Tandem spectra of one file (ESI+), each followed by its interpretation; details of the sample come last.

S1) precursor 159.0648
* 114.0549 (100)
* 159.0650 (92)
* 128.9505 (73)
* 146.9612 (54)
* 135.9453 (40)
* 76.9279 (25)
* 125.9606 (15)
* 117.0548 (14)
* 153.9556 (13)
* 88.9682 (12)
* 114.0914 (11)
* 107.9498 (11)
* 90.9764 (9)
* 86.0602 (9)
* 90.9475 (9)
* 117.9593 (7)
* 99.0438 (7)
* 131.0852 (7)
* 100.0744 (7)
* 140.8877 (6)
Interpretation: Reads as inorganic or metal-containing ion. This scan alone may not settle the call. Confidence 0.78. Observed at 3.1 min.

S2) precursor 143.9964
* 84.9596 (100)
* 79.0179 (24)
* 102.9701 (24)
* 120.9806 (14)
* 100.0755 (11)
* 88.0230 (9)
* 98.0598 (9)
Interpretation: Reads as calcium adduct ion (CaC3H6NO3+). Confidence 0.58. Observed at 3.2 min.

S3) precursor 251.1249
* 251.1251 (100) C12H20NaO4+ (precursor)
* 135.0802 (57) C9H11O+ loss of C3H9NaO3
* 107.0852 (39) C8H11+ loss of C4H9NaO4
* 99.0437 (22) C5H7O2+ loss of C7H13NaO2
* 138.0911 (16)
* 119.0854 (13) C9H11+ loss of C3H9NaO4
* 169.1006 (6)
* 117.0541 (5) C5H9O3+ loss of C7H11NaO
* 159.1171 (4) C12H15+ loss of H5NaO4
* 233.1178 (4)
* 95.0854 (4) C7H11+ loss of C5H9NaO4
* 114.9865 (4)
* 78.0135 (4)
Interpretation: C12H20NaO4+; most likely C12H20O4 as [M+Na]+. No structure assigned. Confidence 0.85. Observed at 3.2 min.

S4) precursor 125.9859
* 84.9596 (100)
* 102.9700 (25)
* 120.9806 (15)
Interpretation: Reads as calcium adduct ion (CaC3H4NO2+). Confidence 0.65. Observed at 3.3 min.

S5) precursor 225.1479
* 207.0549 (100)
* 165.1274 (55) C11H17O+ loss of C2H4O2
* 179.0603 (53)
* 137.1322 (53) C10H17+ loss of C3H4O3
* 109.1010 (49) C8H13+ loss of C5H8O3
* 95.0853 (44) C7H11+ loss of C6H10O3
* 161.1320 (27) C12H17+ loss of CH2O2 + H2O
* 133.1008 (17) C10H13+ loss of C3H8O3
* 207.1378 (16) C13H19O2+ loss of H2O
* 149.1320 (16) C11H17+ loss of C2H4O3
* 107.0849 (16) C8H11+ loss of C5H10O3
* 147.0546 (15)
* 225.1474 (15) C13H21O3+ (precursor)
* 81.0700 (14) C6H9+ loss of C7H12O3
* 83.0855 (13) C6H11+ loss of C7H10O3
* 123.0801 (13) C8H11O+ loss of C5H10O2
* 165.0911 (12) C10H13O2+ loss of C3H8O
* 147.1171 (12) C11H15+ loss of C2H6O3
* 100.1118 (12)
* 178.9557 (11)
* 79.0542 (11) C6H7+ loss of C7H14O3
* 201.9734 (11)
Interpretation: C13H21O3+; most likely C13H20O3 as [M+H]+. No structure assigned. Confidence 0.73. Observed at 3.3 min.

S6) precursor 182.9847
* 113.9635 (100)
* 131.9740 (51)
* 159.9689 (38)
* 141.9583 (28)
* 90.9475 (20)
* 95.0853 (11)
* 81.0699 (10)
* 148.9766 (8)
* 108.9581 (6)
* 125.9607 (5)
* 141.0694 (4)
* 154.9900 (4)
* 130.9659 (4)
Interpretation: Reads as inorganic or metal-containing ion. Confidence 0.80. Observed at 3.4 min.

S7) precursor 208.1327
* 120.0806 (100) C8H10N+ loss of C4H8O2
* 84.9596 (41)
* 143.9966 (19)
* 208.1326 (19) C12H18NO2+ (precursor)
* 102.9701 (10)
* 125.9859 (7)
* 120.9806 (5)
Interpretation: Tentative composition C12H18NO2+. Confidence 0.81. Observed at 3.4 min.

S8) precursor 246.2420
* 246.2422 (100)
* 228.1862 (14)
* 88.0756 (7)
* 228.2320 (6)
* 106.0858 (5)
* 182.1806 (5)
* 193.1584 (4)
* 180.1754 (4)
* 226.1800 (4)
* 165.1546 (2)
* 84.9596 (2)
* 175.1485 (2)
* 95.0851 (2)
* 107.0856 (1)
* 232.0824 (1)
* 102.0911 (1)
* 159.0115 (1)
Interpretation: Ion formula C14H32NO2+; adduct and structure open. Observed at 3.4 min.

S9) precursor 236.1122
* 159.0648 (100) C7H11O4+ loss of C2H7NO2
* 208.0790 (14)
Interpretation: [M+NH4]+ of C9H14O6; a weak lead is triacetin, CC(=O)OCC(COC(C)=O)OC(C)=O or something close to it. Confidence 0.52. Observed at 3.5 min.
Candidates for C9H14O6 [M+NH4]+, with the chance of each: 41% triacetin, CC(=O)OCC(COC(C)=O)OC(C)=O; 59% something else

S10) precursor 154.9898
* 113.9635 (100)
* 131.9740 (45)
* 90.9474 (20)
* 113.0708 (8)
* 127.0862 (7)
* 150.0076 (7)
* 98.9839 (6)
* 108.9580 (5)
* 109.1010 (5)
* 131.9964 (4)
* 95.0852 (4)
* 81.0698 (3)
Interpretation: Reads as inorganic or metal-containing ion. Confidence 0.80. Observed at 3.5 min.

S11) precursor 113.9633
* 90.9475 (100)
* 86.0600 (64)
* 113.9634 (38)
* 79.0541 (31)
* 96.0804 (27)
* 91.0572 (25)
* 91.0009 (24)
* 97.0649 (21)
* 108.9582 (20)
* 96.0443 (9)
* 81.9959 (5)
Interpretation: No confident formula. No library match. Observed at 3.5 min.

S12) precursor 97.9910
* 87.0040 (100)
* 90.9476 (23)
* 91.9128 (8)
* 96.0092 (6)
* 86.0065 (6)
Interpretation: Reads as magnesium adduct ion (MgC2H4NS+). This scan alone may not settle the call. Confidence 0.89. Observed at 3.5 min.

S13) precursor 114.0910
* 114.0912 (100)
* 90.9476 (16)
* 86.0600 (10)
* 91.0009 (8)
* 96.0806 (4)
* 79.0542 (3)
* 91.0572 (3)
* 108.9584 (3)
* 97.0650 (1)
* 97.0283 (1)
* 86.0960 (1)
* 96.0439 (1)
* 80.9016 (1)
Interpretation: Ion formula C6H12NO+; adduct and structure open. Observed at 3.6 min.

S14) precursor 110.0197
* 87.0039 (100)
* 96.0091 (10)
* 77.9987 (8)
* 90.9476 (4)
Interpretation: Reads as magnesium adduct ion (MgC2H4N3O+). Confidence 0.92. Observed at 3.6 min.

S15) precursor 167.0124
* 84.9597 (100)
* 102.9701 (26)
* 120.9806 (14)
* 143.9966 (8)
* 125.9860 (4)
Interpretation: Reads as inorganic or metal-containing ion. Confidence 0.80. Observed at 3.7 min.

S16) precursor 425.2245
* 425.2247 (100) C19H34N2NaO7+ (precursor)
* 339.1890 (37) C15H28N2NaO5+ loss of C4H6O2
* 113.0595 (13) C6H9O2+
* 99.0440 (8) C5H7O2+
* 90.9766 (4)
* 220.9344 (4)
* 317.0244 (3)
* 147.1118 (2) C6H15N2O2+
* 120.1580 (2)
* 150.9567 (2)
Interpretation: C19H34N2NaO7+; most likely C19H34N2O7 as [M+Na]+. No structure assigned. Likely class: Carboxylic acids and derivatives. This scan alone may not settle the call. Confidence 0.82. Observed at 3.8 min.
Candidates for C19H34N2O7 [M+Na]+, with the chance of each: 9% C=C(C)C(=O)OCCOC(=O)NCC(C)(C)CC(C)CCNC(=O)OCCO; 7% C=C(C)C(=O)OCCOC(=O)NCCC(C)CC(C)(C)CNC(=O)OCCO; 6% C=C(C)C(=O)OCCOC(=O)NCC(C)CC(C)(C)CCNC(=O)OCCO (in silico); 5% C=C(C)C(=O)OCCOC(=O)NCCC(C)(C)CC(C)CNC(=O)OCCO (in silico); 73% something else

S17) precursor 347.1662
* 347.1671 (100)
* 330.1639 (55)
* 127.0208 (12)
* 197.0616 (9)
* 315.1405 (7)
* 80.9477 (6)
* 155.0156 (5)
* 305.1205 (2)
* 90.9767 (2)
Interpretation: Mass differences fit CH4O to 315.1405. Tentative formulas, best first: C20H27O3S+, score 0.23. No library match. Observed at 4.0 min.

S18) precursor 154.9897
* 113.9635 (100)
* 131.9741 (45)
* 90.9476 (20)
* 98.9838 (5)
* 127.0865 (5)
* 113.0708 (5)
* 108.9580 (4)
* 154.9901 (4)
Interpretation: Reads as inorganic or metal-containing ion. Confidence 0.80. Observed at 4.1 min.

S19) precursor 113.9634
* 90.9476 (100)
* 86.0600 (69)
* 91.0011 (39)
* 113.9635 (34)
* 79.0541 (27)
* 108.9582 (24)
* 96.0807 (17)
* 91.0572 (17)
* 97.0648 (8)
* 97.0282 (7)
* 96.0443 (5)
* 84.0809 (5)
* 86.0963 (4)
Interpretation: No confident formula. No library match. Observed at 4.1 min.

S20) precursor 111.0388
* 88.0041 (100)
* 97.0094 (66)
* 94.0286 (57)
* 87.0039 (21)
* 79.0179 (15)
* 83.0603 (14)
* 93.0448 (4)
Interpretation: No confident formula. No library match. Observed at 4.1 min.

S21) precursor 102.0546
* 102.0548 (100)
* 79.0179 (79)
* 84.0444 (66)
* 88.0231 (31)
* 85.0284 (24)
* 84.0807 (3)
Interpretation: C4H8NO2+; most likely C4H7NO2 as [M+H]+. No structure assigned. Observed at 4.1 min.

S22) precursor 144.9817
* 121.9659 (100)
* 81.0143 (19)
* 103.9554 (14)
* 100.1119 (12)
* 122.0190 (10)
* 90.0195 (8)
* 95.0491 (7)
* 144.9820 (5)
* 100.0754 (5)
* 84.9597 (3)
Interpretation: Reads as inorganic or metal-containing ion. This scan alone may not settle the call. Confidence 0.78. Observed at 4.2 min.

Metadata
Species: Homo sapiens
MS platform: Q Exactive
Study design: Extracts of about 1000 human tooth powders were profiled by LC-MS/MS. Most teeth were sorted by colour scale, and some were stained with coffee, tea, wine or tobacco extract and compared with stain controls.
Material: tooth powder
Extract: methanol-water (1:1)
Clinical group: no disease reported
Method: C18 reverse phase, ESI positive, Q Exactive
Data set: phase2 1000 teeth
